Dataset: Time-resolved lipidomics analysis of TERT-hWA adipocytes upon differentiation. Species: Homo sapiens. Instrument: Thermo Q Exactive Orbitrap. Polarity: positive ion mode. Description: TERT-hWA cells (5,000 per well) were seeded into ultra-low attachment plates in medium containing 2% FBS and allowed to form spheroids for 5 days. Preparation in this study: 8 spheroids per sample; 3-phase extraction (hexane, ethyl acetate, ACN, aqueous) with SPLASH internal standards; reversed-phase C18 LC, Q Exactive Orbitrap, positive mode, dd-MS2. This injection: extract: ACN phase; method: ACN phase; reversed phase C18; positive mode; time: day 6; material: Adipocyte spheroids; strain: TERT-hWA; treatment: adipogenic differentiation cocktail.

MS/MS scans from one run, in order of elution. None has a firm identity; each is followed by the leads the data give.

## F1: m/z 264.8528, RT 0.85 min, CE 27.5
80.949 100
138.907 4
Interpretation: Likely inorganic or metal-containing ion.

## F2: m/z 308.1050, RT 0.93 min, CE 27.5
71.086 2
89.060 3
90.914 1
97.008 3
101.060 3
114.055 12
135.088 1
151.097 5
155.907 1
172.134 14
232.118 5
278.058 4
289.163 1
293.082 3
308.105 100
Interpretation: Small ions: 114.055 C5H8NO2+, 101.060 C5H9O2+, 89.060 C4H9O2+. Ranked ion formulas (unconfirmed): C15H19NO4P+ (64% of fragment height). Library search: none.

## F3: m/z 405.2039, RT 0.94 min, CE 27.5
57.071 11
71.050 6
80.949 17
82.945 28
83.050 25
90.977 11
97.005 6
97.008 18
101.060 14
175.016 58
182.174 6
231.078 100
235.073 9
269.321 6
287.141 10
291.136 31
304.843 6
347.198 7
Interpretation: Ranked ion formulas (unconfirmed): C19H34O7P+ (59% of fragment height). The first would be C19H33O7P as [M+H]+. If C19H34O7P+: assigned ions: 347.198 C17H32O5P+, 291.136 C13H24O5P+, 287.141 C14H24O4P+, 235.073 C9H16O5P+, 231.078 C10H16O4P+, 175.016 C6H8O4P+, 101.060 C5H9O2+, 97.005 CH6O3P+, 83.050 C5H7O+, 71.050 C4H7O+, 57.071 C4H9+. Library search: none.

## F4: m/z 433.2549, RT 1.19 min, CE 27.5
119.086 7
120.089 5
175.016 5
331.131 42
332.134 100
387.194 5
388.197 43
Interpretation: Mass differences fit C2H7N to 388.197. Small ions: 119.086 C9H11+. No formula scored well. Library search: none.

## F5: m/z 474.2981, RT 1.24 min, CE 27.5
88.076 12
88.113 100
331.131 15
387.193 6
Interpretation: Ranked ion formulas (unconfirmed): C24H45NO6P+ (82% of fragment height). If C24H45NO6P+: peaks explained: 387.193 C19H32O6P+, 331.131 C15H24O6P+, 88.113 C5H14N+, 88.076 C4H10NO+. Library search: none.

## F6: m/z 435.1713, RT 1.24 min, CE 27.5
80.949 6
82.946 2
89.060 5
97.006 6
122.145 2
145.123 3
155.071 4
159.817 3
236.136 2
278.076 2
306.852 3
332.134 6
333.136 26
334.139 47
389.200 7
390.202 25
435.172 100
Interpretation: Small ions: 155.071 C8H11O3+, 145.123 C8H17O2+, 89.060 C4H9O2+. No formula scored well. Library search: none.

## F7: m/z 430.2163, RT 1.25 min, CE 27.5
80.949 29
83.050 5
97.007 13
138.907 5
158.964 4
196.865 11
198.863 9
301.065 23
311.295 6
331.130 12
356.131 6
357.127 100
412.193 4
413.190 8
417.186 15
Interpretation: Ranked ion formulas (unconfirmed): C23H32N3O3S+ (34% of fragment height). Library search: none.

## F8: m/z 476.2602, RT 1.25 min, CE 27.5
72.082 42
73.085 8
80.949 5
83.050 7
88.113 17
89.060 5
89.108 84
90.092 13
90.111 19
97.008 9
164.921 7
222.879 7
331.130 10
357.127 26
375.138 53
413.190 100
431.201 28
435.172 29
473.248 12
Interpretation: Small ions: 90.092 C4H12NO+, 89.108 C4H13N2+, 88.113 C5H14N+, 83.050 C5H7O+. No formula scored well. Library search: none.

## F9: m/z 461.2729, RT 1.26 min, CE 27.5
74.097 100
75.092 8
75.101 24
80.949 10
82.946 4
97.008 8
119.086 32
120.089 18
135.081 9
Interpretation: Small ions: 135.081 C9H11O+, 119.086 C9H11+. No formula scored well. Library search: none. The spectrum may be mixed.

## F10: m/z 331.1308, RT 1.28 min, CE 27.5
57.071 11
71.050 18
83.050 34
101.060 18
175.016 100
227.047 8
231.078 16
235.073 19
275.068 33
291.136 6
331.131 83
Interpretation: Ion formula probably C15H24O6P+.
Ranked candidates for C15H23O6P [M+H]+: CCCCOP(=O)(OCC1(CO)COC1)Oc1ccccc1 (in silico), p=0.15; other, p=0.85
Peak formulas, by exact mass: m/z 57.071 C4H9+; m/z 71.050 C4H7O+; m/z 83.050 C5H7O+; m/z 101.060 C5H9O2+; m/z 175.016 C6H8O4P+; m/z 227.047 C10H12O4P+; m/z 231.078 C10H16O4P+; m/z 235.073 C9H16O5P+ loss of C6H8O; m/z 275.068 C11H16O6P+ loss of C4H8; m/z 331.131 C15H24O6P+ (precursor)

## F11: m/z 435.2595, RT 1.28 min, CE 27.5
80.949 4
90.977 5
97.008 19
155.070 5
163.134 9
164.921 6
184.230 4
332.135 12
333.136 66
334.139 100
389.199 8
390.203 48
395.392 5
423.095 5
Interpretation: Mass differences fit C2H7N to 390.203. Small ions: 163.134 C8H19O3+. No formula scored well. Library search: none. The spectrum may be mixed.

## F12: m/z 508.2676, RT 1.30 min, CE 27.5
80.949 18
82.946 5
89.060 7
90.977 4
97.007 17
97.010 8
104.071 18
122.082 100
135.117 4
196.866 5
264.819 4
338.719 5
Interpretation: Small ions: 122.082 C4H12NO3+, 104.071 C4H10NO2+. No formula scored well. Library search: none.

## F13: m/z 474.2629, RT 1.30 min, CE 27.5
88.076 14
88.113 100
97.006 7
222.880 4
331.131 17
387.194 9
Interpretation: Small ions: 88.113 C5H14N+, 88.076 C4H10NO+. Ranked ion formulas (unconfirmed): C23H41NO7P+ (56% of fragment height). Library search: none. The spectrum may be mixed.

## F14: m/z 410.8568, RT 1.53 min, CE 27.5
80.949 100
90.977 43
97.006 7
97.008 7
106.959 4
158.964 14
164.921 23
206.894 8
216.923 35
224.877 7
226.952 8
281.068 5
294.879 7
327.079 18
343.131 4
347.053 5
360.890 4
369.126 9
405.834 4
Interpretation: Likely salt cluster ion: C4H4O8Cl2Na7+.

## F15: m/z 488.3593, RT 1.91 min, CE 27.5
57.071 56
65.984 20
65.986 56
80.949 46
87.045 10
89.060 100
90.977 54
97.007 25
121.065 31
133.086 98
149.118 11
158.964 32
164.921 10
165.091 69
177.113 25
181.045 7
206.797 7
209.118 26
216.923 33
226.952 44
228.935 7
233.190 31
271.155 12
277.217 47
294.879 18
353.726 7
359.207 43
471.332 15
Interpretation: [M+NH4]+ of C26H46O7, probably CC(C)(C)CC(C)(C)c1ccc(OCCOCCOCCOCCOCCOCCO)cc1. Class: Benzene and substituted derivatives.
Ranked candidates for C26H46O7 [M+NH4]+: CC(C)(C)CC(C)(C)c1ccc(OCCOCCOCCOCCOCCOCCO)cc1, p=0.73; other, p=0.27
Peak formulas, by exact mass: m/z 57.071 C4H9+ from *C(C)(C)C; m/z 87.045 C4H7O2+; m/z 121.065 C8H9O+; m/z 149.118 C7H17O3+; m/z 165.091 C10H13O2+; m/z 209.118 C12H17O3+; m/z 233.190 C16H25O+ from *CCOc1ccc(C(C)(C)CC(C)(C)C)cc1; m/z 271.155 C14H23O5+; m/z 359.207 C18H31O7+ from *c1ccc(OCCOCCOCCOCCOCCOCCO)cc1; m/z 471.332 C26H47O7+ loss of NH3

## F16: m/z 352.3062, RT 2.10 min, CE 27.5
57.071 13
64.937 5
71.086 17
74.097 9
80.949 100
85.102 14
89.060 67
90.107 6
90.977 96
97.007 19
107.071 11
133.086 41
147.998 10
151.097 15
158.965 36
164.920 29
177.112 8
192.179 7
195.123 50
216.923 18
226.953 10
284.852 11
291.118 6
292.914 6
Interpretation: Likely formula C18H38O5 ([M+NH4]+, ion C18H42NO5+). Much of the strong signal is not assigned to this ion.

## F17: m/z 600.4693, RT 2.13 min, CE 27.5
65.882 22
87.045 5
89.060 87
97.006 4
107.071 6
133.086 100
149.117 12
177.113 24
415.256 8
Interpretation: [M+NH4]+ of C30H62O10; probably Polidocanol, CCCCCCCCCCCCOCCOCCOCCOCCOCCOCCOCCOCCOCCO or a near isomer. Class: Organooxygen compounds.
Ranked candidates for C30H62O10 [M+NH4]+: Polidocanol, CCCCCCCCCCCCOCCOCCOCCOCCOCCOCCOCCOCCOCCO, p=0.84; other, p=0.16
Peak formulas, by exact mass: m/z 87.045 C4H7O2+; m/z 89.060 C4H9O2+; m/z 107.071 C4H11O3+; m/z 133.086 C6H13O3+; m/z 149.117 C7H17O3+; m/z 177.113 C8H17O4+; m/z 415.256 C18H39O10+

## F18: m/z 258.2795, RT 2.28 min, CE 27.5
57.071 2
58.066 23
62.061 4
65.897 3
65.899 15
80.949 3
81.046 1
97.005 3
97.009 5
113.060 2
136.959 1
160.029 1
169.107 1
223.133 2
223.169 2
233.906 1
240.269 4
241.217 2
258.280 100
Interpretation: The ion is C16H36NO+.

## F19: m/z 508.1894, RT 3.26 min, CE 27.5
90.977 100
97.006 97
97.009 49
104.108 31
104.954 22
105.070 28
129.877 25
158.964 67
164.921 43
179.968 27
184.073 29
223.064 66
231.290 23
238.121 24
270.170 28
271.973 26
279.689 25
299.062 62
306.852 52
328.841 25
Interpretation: Small ions: 105.070 C8H9+, 104.108 C5H14NO+. No formula scored well. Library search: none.
